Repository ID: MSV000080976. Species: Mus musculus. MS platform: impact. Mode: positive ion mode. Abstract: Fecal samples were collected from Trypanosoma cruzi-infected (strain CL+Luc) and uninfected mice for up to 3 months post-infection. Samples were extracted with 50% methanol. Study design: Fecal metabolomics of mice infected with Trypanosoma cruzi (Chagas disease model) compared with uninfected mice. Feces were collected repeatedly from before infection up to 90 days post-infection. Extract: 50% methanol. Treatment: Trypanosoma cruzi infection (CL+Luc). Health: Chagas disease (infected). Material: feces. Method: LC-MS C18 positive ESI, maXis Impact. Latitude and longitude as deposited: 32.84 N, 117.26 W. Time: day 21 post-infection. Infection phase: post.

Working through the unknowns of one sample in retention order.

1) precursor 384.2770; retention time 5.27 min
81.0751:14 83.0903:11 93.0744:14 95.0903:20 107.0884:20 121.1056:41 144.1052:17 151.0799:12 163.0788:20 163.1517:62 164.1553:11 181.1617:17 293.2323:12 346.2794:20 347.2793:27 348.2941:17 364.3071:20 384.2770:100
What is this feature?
Tentative composition C21H38NO5+. Much of the strong signal is not assigned to this ion.

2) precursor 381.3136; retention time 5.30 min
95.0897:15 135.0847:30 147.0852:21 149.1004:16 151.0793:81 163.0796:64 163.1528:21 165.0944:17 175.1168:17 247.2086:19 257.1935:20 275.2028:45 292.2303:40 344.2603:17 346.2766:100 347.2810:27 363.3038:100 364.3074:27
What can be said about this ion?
Tentative composition C22H41N2O3+. This scan alone may not settle the call. Much of the strong signal is not assigned to this ion.

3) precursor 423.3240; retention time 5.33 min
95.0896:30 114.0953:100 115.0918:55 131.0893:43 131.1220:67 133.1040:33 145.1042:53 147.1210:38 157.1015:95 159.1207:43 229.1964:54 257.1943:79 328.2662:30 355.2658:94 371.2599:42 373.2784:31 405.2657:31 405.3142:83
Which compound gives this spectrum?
The ion is C24H43N2O4+. This scan alone may not settle the call. Much of the strong signal is not assigned to this ion.

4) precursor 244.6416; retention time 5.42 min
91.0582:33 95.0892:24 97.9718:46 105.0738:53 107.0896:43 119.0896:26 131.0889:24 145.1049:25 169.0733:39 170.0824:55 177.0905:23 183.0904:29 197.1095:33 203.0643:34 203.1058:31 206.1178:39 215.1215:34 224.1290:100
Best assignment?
No confident formula. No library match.

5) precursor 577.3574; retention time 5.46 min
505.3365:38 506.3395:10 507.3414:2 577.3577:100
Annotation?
Tentative composition C27H54NaO11+. Another ion of the same compound would help confirm this.
Peak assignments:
- 577.3577 C27H54NaO11+ (precursor)
- 505.3365 C24H50NaO9+

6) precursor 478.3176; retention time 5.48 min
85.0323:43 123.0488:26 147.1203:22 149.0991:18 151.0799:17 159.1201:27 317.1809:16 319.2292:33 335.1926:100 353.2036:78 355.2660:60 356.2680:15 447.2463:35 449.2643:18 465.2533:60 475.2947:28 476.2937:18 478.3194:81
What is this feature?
Tentative composition C25H45NNaO6+. Another ion of the same compound would help confirm this. Much of the strong signal is not assigned to this ion.

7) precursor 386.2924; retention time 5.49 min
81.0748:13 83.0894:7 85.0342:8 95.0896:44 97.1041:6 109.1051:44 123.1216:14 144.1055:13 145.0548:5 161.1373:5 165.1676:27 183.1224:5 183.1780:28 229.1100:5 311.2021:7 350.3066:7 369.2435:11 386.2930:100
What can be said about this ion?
The ion is C21H40NO5+. This scan alone may not settle the call. Much of the strong signal is not assigned to this ion.

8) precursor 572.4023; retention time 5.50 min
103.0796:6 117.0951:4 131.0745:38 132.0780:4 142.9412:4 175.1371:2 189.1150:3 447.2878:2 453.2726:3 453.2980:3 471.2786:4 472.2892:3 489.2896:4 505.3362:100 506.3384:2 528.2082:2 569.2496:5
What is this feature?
The ion is C27H58NO11+. This scan alone may not settle the call.

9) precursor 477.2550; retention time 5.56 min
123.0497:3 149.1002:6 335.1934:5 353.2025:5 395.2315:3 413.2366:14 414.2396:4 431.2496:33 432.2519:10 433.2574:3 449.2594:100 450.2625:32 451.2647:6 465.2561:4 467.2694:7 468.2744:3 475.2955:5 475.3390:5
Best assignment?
Precursor loses CO to 449.2594, CH2O2 to 431.2496. No confident formula. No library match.

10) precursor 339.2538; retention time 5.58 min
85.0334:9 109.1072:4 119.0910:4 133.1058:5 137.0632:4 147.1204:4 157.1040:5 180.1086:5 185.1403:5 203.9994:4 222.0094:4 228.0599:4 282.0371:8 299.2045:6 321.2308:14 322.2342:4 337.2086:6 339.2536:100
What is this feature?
The ion is C18H36NaO4+. Another ion of the same compound would help confirm this.

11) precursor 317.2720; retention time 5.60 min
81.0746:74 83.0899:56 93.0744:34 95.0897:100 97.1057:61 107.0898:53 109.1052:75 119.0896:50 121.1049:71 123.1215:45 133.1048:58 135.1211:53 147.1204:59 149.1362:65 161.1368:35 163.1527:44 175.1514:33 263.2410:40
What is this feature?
C18H37O4+; most likely C18H36O4 as [M+H]+. No structure assigned. Much of the strong signal is not assigned to this ion.

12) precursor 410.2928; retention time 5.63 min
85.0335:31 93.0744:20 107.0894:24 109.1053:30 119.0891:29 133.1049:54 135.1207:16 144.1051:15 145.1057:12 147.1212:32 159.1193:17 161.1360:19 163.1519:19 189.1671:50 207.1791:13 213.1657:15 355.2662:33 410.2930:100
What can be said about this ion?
Tentative composition C23H40NO5+. This scan alone may not settle the call. Much of the strong signal is not assigned to this ion.

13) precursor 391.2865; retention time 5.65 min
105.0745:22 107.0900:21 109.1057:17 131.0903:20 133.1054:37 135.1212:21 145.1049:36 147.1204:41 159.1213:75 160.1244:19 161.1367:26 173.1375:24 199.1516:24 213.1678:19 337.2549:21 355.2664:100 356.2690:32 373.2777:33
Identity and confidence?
The ion is C24H39O4+. This scan alone may not settle the call. Much of the strong signal is not assigned to this ion.

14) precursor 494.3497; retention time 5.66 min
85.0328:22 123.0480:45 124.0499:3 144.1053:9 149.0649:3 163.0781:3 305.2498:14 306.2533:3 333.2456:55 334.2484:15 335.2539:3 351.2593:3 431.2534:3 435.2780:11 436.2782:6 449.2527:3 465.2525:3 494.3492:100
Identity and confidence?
Tentative composition C28H48NO6+. This scan alone may not settle the call.

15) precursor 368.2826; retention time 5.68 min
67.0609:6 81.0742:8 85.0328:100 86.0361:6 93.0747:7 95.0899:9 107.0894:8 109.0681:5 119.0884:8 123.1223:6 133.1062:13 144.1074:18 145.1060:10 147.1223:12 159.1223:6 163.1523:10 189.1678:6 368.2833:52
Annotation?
Tentative composition C21H38NO4+. This scan alone may not settle the call. Much of the strong signal is not assigned to this ion.

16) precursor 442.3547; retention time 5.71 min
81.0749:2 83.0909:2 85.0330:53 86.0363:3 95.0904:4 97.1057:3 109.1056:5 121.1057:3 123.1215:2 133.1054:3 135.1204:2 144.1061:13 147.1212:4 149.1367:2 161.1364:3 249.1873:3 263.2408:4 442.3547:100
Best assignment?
Tentative composition C25H48NO5+.

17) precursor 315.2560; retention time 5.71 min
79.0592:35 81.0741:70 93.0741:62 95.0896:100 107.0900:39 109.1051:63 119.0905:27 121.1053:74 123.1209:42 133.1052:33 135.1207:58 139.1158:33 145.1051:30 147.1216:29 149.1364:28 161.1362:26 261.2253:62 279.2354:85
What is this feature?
The ion is C18H35O4+. Another ion of the same compound would help confirm this. Much of the strong signal is not assigned to this ion.

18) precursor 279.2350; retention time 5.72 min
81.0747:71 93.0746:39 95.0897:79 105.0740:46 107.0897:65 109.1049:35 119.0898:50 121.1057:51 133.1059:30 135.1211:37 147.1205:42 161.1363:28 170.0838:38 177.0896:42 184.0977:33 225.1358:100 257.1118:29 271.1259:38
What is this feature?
Tentative composition C18H31O2+. Another ion of the same compound would help confirm this. Much of the strong signal is not assigned to this ion.

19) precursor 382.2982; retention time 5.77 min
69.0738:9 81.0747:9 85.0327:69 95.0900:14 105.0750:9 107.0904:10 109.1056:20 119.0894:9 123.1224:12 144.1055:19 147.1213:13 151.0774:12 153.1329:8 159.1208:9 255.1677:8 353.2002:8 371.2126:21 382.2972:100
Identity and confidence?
Tentative composition C22H40NO4+. This scan alone may not settle the call. Much of the strong signal is not assigned to this ion.

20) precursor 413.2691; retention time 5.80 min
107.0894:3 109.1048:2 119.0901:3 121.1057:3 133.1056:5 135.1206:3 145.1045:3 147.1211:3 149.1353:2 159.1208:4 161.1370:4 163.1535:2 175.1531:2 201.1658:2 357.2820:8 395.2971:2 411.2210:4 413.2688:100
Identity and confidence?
C24H38NaO4+; most likely C24H38O4 as [M+Na]+. No structure assigned.

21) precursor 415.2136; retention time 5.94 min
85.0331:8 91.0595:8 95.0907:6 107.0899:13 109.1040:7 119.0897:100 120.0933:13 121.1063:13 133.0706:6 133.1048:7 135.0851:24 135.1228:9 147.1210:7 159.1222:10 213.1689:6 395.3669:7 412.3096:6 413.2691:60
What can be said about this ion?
Tentative composition C24H31O6+. Much of the strong signal is not assigned to this ion.

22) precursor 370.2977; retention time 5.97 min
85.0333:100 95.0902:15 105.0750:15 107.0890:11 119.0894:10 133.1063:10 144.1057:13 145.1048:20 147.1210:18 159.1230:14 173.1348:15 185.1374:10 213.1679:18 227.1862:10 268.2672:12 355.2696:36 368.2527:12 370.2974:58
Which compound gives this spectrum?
The ion is C21H40NO4+. This scan alone may not settle the call. Much of the strong signal is not assigned to this ion.

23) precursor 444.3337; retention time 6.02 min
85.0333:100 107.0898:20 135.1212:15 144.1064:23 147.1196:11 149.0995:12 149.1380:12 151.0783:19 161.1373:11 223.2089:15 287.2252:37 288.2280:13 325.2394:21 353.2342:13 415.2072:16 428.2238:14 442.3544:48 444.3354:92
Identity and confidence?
Tentative composition C24H46NO6+. Much of the strong signal is not assigned to this ion.

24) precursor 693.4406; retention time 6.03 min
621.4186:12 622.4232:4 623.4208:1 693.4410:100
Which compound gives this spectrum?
Tentative composition C33H66NaO13+. Another ion of the same compound would help confirm this.

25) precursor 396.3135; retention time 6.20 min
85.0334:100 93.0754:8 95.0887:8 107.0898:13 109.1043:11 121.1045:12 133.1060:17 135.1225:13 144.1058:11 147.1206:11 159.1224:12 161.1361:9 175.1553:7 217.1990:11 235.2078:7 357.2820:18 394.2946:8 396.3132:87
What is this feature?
Tentative composition C23H42NO4+. Much of the strong signal is not assigned to this ion.
